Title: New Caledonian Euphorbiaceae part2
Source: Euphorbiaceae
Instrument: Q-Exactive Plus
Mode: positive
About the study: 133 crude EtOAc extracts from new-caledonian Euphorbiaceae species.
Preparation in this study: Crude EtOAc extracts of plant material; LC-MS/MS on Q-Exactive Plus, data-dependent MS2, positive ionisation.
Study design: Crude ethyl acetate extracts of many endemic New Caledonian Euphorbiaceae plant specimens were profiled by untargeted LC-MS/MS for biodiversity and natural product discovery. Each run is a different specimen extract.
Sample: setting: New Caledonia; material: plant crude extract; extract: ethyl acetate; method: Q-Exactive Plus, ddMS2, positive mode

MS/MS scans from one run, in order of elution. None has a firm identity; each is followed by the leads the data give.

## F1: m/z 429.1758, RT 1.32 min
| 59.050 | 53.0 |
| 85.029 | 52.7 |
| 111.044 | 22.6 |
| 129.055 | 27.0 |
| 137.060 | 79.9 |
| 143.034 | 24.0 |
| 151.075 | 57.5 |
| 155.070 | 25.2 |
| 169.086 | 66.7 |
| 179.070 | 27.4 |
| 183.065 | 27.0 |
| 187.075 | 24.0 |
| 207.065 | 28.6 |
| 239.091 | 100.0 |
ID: By mass alone: 155.070 C8H11O3+, 143.034 C6H7O4+, 129.055 C6H9O3+, 111.044 C6H7O2+, 85.029 C4H5O2+.

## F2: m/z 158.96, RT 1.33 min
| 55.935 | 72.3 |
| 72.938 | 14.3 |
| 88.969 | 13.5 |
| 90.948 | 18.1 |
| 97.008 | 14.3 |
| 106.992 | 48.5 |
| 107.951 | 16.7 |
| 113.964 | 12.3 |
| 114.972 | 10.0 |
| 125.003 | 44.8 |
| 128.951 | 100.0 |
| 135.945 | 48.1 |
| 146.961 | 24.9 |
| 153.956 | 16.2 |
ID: Likely inorganic or metal-containing ion. Confidence 0.80.

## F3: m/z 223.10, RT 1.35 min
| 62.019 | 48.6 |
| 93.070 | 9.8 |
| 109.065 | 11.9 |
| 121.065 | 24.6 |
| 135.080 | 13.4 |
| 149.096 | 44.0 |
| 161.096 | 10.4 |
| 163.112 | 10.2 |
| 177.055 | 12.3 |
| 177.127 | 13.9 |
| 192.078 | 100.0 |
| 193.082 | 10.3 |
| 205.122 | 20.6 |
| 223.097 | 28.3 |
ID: By mass alone: 93.070 C7H9+.

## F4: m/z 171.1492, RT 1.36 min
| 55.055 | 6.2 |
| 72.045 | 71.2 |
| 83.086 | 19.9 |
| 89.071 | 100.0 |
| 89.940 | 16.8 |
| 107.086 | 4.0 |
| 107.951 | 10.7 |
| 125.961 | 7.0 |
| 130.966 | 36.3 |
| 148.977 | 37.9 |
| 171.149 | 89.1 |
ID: By mass alone: 89.071 C3H9N2O+, 83.086 C6H11+, 72.045 C3H6NO+.

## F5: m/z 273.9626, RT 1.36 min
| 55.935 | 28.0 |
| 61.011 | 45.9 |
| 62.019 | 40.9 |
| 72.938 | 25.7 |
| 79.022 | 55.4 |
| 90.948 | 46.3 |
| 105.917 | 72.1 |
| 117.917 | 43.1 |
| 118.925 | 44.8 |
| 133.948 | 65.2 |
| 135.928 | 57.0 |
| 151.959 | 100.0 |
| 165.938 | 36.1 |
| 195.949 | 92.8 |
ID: Likely inorganic or metal-containing ion. Confidence 0.80.

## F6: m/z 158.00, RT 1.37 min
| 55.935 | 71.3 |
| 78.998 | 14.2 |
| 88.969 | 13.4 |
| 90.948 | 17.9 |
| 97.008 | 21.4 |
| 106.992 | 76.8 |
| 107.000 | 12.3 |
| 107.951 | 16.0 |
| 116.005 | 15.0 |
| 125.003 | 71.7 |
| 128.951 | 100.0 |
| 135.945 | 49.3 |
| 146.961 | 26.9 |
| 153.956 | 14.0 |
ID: Likely inorganic or metal-containing ion. Confidence 0.80.

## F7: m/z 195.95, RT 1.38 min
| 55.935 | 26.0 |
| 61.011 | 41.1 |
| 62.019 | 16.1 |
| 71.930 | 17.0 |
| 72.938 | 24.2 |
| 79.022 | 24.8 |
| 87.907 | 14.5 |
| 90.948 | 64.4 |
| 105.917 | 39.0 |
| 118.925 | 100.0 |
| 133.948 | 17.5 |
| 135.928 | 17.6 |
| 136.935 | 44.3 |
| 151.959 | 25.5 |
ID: Likely inorganic or metal-containing ion. Confidence 0.80.

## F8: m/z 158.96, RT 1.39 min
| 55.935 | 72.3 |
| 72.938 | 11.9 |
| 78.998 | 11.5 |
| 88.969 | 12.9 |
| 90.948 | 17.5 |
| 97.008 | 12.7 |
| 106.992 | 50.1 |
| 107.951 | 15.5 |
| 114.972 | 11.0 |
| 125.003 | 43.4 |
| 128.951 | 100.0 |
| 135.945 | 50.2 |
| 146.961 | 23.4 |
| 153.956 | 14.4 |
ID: Likely inorganic or metal-containing ion. Confidence 0.80.

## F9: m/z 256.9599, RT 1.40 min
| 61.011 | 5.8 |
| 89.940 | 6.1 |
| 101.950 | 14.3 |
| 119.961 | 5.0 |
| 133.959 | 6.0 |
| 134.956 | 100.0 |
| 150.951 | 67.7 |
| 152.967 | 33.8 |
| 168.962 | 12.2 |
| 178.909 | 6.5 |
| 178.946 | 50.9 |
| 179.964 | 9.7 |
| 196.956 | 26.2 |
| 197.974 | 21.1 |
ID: Likely inorganic or metal-containing ion. Confidence 0.80.

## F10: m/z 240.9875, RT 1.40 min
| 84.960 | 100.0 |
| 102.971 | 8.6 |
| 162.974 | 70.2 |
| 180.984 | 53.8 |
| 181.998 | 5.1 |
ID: Likely inorganic or metal-containing ion. Confidence 0.80.

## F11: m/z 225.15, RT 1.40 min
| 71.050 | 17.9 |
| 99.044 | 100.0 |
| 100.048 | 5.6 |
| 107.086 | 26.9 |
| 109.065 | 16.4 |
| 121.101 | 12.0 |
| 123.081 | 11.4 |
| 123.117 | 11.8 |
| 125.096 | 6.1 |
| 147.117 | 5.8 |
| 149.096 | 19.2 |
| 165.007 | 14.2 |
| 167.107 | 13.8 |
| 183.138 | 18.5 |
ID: By mass alone: 149.096 C10H13O+, 147.117 C11H15+, 125.096 C8H13O+, 123.117 C9H15+, 123.081 C8H11O+, 109.065 C7H9O+, 107.086 C8H11+, 99.044 C5H7O2+, 71.050 C4H7O+.

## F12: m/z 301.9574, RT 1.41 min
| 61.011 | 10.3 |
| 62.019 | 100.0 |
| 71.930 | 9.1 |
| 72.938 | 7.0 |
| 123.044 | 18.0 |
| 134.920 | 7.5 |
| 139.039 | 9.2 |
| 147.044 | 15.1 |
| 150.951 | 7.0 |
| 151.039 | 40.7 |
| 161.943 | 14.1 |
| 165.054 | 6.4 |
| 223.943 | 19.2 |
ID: Likely inorganic or metal-containing ion. Confidence 0.80.

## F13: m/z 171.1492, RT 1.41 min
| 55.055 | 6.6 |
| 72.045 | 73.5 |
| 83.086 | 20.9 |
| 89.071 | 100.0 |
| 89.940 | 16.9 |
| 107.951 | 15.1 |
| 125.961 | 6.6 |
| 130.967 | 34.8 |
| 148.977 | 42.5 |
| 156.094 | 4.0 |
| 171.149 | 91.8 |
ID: By mass alone: 89.071 C3H9N2O+, 83.086 C6H11+, 72.045 C3H6NO+.

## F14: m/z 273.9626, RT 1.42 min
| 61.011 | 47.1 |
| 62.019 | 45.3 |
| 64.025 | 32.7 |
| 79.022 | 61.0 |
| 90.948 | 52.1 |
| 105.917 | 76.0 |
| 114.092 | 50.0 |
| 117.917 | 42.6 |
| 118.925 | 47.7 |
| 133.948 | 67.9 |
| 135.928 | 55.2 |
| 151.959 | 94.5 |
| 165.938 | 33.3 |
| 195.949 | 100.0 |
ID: Likely inorganic or metal-containing ion. Confidence 0.80.

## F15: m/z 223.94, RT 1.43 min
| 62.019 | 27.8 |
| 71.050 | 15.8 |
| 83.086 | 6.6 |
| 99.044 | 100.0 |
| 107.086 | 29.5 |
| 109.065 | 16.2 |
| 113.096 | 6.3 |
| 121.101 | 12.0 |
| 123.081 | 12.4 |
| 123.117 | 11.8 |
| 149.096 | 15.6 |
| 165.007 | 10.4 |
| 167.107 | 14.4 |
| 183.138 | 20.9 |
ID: Likely inorganic or metal-containing ion. A better scan would help confirm this. Confidence 0.78.

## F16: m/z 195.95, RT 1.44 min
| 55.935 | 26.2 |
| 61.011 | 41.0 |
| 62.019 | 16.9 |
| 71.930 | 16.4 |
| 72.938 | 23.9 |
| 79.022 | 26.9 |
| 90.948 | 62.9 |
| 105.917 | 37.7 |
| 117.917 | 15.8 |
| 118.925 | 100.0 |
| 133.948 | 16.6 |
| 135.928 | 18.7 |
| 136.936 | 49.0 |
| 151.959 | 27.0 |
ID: Likely inorganic or metal-containing ion. Confidence 0.80.

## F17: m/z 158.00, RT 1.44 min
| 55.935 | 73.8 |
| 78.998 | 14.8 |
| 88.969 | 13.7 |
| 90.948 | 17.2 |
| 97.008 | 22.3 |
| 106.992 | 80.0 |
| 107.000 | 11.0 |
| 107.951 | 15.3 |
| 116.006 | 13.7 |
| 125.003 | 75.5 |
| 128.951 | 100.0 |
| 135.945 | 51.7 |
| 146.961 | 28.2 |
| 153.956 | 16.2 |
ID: Likely inorganic or metal-containing ion. Confidence 0.80.

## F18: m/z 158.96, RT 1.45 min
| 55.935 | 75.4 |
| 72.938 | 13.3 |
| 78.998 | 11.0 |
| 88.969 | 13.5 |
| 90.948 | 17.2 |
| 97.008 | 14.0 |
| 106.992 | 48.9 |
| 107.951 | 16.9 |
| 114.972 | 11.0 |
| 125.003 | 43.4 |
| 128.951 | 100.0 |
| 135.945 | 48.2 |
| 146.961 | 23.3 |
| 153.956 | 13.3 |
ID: Likely inorganic or metal-containing ion. Confidence 0.80.

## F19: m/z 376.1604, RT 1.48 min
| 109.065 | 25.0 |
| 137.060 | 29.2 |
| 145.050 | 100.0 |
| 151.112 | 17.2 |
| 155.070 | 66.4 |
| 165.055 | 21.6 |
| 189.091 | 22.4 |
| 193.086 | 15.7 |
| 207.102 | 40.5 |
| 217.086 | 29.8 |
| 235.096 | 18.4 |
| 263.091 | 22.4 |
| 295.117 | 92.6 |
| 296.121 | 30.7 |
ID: By mass alone: 155.070 C8H11O3+, 151.112 C10H15O+, 145.050 C6H9O4+, 109.065 C7H9O+.

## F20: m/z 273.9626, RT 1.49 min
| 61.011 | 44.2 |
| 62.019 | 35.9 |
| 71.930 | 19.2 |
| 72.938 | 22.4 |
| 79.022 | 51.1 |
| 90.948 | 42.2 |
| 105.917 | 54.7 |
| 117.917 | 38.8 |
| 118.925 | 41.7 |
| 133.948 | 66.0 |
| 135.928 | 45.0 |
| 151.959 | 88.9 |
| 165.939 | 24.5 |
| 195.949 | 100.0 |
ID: Likely inorganic or metal-containing ion. Confidence 0.80.

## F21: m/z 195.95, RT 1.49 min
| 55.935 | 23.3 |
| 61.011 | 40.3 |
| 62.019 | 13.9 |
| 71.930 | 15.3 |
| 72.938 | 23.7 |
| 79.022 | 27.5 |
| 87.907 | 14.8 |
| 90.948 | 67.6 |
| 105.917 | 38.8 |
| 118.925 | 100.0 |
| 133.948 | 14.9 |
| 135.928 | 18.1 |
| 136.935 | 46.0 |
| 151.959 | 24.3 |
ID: Likely inorganic or metal-containing ion. Confidence 0.80.

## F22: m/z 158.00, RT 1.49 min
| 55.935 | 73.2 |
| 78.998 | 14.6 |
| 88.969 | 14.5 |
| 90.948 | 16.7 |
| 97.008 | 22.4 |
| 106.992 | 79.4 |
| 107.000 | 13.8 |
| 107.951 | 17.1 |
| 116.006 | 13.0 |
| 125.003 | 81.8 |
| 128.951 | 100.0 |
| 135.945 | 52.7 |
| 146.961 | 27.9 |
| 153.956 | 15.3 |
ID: Likely inorganic or metal-containing ion. Confidence 0.80.

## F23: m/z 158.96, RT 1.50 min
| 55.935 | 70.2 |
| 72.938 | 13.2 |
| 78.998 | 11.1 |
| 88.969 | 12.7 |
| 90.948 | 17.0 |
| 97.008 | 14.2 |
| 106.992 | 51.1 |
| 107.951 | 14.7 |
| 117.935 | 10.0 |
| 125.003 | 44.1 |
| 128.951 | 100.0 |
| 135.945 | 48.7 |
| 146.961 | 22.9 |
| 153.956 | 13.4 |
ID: Likely inorganic or metal-containing ion. Confidence 0.80.

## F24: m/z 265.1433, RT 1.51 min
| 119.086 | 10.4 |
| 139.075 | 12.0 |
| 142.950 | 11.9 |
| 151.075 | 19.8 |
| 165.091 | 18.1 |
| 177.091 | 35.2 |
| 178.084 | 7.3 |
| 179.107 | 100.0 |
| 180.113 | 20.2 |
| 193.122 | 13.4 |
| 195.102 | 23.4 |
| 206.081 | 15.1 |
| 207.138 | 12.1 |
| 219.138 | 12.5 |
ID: By mass alone: 119.086 C9H11+.

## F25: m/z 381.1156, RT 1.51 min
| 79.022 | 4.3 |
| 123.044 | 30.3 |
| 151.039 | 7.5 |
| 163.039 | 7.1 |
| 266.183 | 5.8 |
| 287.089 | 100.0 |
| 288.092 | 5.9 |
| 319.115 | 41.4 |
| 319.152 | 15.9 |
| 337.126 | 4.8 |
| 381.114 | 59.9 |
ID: By mass alone: 123.044 C7H7O2+.

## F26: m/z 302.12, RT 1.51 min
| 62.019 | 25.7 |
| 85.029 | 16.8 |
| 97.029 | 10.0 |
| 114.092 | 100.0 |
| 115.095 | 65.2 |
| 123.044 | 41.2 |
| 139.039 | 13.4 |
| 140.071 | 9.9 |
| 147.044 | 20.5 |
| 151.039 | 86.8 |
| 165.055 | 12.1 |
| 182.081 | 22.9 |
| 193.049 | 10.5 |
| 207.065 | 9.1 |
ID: By mass alone: 140.071 C7H10NO2+, 123.044 C7H7O2+, 114.092 C6H12NO+, 97.029 C5H5O2+, 85.029 C4H5O2+.

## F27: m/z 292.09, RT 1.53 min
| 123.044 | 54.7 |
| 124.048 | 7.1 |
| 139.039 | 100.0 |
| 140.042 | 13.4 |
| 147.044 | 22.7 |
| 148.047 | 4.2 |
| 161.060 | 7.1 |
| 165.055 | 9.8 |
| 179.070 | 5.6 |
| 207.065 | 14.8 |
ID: [M+H]+ of C15H14O6, probably epicatechin, Oc1cc(O)c2c(c1)OC(c1ccc(O)c(O)c1)C(O)C2. Likely class: Flavonoids. The selected precursor is its M+1 isotope peak. Confidence 0.78.

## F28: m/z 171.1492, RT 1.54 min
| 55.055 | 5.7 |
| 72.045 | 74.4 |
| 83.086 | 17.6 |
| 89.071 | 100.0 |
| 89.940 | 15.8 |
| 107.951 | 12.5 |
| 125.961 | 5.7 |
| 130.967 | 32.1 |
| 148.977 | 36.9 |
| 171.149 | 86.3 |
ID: By mass alone: 89.071 C3H9N2O+, 83.086 C6H11+, 72.045 C3H6NO+.

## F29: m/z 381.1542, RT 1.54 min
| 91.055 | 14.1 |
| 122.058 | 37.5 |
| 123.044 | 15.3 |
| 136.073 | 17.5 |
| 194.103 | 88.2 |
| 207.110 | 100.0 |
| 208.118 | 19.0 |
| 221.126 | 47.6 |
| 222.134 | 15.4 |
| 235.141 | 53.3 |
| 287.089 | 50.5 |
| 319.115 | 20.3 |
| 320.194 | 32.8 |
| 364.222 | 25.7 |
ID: By mass alone: 123.044 C7H7O2+, 91.055 C7H7+.
